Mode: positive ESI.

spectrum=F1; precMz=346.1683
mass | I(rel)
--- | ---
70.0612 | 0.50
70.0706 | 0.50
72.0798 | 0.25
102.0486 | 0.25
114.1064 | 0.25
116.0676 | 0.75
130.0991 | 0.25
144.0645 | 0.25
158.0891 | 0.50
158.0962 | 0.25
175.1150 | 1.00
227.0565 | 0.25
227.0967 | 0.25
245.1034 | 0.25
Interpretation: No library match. No confident formula. Fragments with one fitting formula: 158.0962 C11H12N+, 72.0798 C4H10N+. It comes off at 425 s.

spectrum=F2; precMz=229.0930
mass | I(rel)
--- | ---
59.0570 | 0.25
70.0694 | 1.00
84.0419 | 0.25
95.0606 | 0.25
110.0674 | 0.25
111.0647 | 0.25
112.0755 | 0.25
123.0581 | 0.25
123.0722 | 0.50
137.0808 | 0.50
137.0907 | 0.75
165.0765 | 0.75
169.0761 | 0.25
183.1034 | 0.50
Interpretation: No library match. No confident formula. Neutral losses: CH2O2 + H2O to 165.0765. Fragments with one fitting formula: 95.0606 C5H7N2+. It comes off at 421 s.

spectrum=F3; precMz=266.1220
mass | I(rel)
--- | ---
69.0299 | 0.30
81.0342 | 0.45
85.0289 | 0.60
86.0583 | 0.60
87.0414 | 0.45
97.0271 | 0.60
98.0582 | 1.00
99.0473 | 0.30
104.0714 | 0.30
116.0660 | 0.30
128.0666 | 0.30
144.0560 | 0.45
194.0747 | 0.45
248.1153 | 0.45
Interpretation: Ion formula C10H20NO7+; adduct and structure open. A better scan would help confirm this. It comes off at 401 s.

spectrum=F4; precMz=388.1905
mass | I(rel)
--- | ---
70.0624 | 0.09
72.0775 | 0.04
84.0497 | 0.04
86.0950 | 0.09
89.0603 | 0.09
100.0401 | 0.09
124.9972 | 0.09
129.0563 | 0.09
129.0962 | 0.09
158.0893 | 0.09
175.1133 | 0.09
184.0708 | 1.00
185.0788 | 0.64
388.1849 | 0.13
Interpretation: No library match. No confident formula. Fragments with one fitting formula: 100.0401 C4H6NO2+, 89.0603 C4H9O2+, 86.0950 C5H12N+. The spectrum may be mixed. It comes off at 404 s.

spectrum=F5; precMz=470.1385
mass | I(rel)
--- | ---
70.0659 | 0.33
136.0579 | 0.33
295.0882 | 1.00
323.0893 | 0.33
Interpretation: [M+H]+ of C20H19N7O7; best candidate, uncertain: N=c1nc(O)c2nc(CN(C=O)c3ccc(C(=O)NC(CCC(=O)O)C(=O)O)cc3)cnc2[nH]1. Confidence 0.69. The spectrum may be mixed. It comes off at 428 s.
Annotated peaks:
- 70.0659: C4H8N+
Chance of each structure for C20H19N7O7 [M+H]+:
- 0.69 N=c1nc(O)c2nc(CN(C=O)c3ccc(C(=O)NC(CCC(=O)O)C(=O)O)cc3)cnc2[nH]1
- 0.31 something else

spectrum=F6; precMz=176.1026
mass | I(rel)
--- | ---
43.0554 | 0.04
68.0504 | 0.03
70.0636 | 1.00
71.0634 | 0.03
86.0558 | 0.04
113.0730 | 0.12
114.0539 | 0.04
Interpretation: Best ion formula, uncertain: C6H14N3O3+. The call may need more than this one scan. It comes off at 382 s.

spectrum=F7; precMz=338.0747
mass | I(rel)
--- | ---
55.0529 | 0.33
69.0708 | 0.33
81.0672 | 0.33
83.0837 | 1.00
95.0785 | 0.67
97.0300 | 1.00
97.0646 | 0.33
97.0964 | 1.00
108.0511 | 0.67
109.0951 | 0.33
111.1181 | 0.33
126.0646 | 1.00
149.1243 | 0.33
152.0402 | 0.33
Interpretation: Best ion formula, uncertain: C10H17N3O8P+. The spectrum may be mixed. It comes off at 423 s.

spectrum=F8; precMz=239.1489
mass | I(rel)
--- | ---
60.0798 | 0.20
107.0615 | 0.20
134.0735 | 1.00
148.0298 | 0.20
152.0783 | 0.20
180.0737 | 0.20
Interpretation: Best ion formula, uncertain: C11H19N4O2+. The call may need more than this one scan. Confidence 0.65. It comes off at 420 s.
Annotated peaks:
- 107.0615: C6H7N2+
- 60.0798: C3H10N+

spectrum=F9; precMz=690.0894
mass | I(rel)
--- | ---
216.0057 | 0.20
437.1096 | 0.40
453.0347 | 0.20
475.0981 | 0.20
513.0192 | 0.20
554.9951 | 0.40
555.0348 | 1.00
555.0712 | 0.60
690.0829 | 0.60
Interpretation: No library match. No confident formula. It comes off at 390 s.

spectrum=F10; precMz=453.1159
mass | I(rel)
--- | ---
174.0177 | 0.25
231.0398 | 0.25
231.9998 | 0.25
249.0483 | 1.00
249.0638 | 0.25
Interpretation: Best ion formula, uncertain: C20H17N6O7+. Another ion of the same compound would help confirm this. Confidence 0.74. The spectrum may be mixed. It comes off at 426 s.

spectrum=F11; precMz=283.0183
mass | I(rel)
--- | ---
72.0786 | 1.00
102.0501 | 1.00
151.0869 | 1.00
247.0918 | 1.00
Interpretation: Best ion formula, uncertain: C6H13NaO9P+. Another ion of the same compound would help confirm this. Much of the strong signal is not assigned to this ion. The spectrum may be mixed. It comes off at 417 s.

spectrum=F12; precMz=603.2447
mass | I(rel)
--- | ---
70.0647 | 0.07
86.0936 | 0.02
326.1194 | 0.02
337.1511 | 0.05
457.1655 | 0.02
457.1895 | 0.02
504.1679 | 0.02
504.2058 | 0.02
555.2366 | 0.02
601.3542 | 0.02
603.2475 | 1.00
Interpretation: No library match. No confident formula. Neutral losses: C6H10O4 to 457.1895. Fragments with one fitting formula: 70.0647 C4H8N+. It comes off at 403 s.

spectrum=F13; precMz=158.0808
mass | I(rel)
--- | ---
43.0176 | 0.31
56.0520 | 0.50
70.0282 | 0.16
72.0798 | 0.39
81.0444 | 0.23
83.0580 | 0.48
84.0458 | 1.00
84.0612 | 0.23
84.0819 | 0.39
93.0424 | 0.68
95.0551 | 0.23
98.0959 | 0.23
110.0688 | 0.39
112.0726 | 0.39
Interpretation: Best ion formula, uncertain: C7H12NO3+. The spectrum may be mixed. It comes off at 400 s.

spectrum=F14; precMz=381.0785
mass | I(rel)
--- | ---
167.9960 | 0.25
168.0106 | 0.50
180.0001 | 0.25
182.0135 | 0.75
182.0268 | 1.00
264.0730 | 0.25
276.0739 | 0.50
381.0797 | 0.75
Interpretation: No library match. Formula candidates: C13H21N2O7S2+ (100% of fragment height). It comes off at 388 s.

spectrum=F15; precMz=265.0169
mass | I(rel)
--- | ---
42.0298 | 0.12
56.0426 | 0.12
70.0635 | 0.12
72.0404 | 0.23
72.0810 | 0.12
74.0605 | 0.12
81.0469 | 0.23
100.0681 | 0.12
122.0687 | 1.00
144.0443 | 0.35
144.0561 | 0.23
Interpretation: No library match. No confident formula. The spectrum may be mixed. It comes off at 425 s.

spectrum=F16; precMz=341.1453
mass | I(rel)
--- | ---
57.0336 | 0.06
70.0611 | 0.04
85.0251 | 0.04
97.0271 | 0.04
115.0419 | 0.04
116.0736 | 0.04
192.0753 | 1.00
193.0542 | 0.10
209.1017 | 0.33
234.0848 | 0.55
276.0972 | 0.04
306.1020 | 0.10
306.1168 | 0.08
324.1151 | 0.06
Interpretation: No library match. No confident formula. Neutral losses: C5H8O4 to 209.1017. Fragments with one fitting formula: 57.0336 C3H5O+. It comes off at 386 s.

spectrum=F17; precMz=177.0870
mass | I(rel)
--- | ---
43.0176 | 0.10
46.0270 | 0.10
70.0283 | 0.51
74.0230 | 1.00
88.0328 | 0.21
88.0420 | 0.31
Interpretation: Best ion formula, uncertain: C6H13N2O4+. Class: Carboxylic acids and derivatives. Confidence 0.71. The spectrum may be mixed. It comes off at 425 s.
Annotated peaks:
- 74.0230: C2H4NO2+
- 70.0283: C3H4NO+
- 43.0176: C2H3O+

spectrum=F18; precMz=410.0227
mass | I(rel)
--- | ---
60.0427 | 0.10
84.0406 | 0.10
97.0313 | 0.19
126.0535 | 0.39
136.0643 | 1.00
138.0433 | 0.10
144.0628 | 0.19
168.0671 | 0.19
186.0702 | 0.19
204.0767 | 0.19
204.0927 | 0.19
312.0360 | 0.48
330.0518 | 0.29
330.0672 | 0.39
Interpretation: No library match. Formula candidates: C17H13N3NaO4S2+ (84% of fragment height). Neutral losses: SO3 to 330.0672. It comes off at 389 s.

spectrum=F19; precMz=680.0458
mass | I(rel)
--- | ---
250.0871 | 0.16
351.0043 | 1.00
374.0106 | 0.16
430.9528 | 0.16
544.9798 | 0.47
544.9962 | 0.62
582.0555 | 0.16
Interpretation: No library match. No confident formula. The spectrum may be mixed. It comes off at 415 s.

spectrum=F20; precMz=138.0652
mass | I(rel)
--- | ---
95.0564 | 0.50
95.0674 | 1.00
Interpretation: Best ion formula, uncertain: C6H8N3O+. Another ion of the same compound would help confirm this. Much of the strong signal is not assigned to this ion. The spectrum may be mixed. It comes off at 391 s.

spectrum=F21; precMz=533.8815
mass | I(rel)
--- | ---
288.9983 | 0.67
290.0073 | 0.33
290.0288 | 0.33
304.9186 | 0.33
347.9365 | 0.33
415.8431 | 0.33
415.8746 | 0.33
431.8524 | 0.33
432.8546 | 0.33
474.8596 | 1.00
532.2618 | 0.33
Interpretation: Reads as inorganic or metal-containing ion. Confidence 0.65. It comes off at 427 s.

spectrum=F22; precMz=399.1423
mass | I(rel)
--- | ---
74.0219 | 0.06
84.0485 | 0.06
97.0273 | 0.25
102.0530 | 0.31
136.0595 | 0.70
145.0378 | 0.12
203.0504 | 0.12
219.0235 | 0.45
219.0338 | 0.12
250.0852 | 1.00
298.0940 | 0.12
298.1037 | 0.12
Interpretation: Best ion formula, uncertain: C15H23N6O5S+. Class: 5'-deoxyribonucleosides. Confidence 0.75. It comes off at 382 s.
Annotated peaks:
- 250.0852: C8H16N3O4S+
- 219.0235: C10H7N2O2S+
- 136.0595: C4H10NO4+

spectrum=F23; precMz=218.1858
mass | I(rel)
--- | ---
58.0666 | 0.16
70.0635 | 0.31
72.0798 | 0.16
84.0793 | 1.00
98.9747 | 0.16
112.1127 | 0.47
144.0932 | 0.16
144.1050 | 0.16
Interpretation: Best ion formula, uncertain: C10H24N3O2+. The call may need more than this one scan. Confidence 0.59. The spectrum may be mixed. It comes off at 390 s.
Annotated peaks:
- 112.1127: C7H14N+
- 84.0793: C5H10N+
- 72.0798: C4H10N+

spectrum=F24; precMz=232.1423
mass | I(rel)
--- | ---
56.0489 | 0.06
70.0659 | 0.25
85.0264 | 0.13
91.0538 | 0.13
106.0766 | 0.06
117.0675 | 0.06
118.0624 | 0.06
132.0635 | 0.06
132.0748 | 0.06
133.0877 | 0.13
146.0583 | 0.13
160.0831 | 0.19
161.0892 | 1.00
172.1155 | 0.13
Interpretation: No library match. No confident formula. Fragments with one fitting formula: 70.0659 C4H8N+, 56.0489 C3H6N+. The spectrum may be mixed. It comes off at 429 s.

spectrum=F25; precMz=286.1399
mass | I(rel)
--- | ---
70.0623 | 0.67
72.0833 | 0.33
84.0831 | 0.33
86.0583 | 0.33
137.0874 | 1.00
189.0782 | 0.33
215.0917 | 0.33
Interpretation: Best ion formula, uncertain: C12H20N3O5+. Another ion of the same compound would help confirm this. Much of the strong signal is not assigned to this ion. The spectrum may be mixed. It comes off at 418 s.

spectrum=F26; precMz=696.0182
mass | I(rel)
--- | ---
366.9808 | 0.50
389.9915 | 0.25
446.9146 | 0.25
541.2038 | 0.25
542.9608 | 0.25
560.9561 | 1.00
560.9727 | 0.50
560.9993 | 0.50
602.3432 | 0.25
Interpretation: Reads as inorganic or metal-containing ion. Confidence 0.65. It comes off at 391 s.

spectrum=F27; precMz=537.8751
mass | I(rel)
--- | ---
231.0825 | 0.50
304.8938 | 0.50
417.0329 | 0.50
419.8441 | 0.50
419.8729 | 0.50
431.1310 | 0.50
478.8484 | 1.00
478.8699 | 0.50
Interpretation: Reads as inorganic or metal-containing ion. Confidence 0.65. The spectrum may be mixed. It comes off at 426 s.

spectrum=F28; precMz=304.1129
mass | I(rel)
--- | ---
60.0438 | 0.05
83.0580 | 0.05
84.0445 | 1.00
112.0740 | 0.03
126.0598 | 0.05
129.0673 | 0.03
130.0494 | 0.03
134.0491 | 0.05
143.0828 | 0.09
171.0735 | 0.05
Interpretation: Best ion formula, uncertain: C11H18N3O7+. The call may need more than this one scan. Confidence 0.69. It comes off at 412 s.
Annotated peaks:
- 84.0445: C4H6NO+
- 60.0438: C2H6NO+

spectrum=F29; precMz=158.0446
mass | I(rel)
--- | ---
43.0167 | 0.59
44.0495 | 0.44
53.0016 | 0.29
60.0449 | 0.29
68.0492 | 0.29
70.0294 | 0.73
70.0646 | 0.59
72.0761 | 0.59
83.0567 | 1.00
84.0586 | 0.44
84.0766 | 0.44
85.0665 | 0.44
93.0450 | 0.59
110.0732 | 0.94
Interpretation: Best ion formula, uncertain: C6H8NO4+. Much of the strong signal is not assigned to this ion. It comes off at 402 s.

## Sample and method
Species: Homo sapiens
Mass spectrometer: ABI Sciex 6600 TripleTOF
Sample: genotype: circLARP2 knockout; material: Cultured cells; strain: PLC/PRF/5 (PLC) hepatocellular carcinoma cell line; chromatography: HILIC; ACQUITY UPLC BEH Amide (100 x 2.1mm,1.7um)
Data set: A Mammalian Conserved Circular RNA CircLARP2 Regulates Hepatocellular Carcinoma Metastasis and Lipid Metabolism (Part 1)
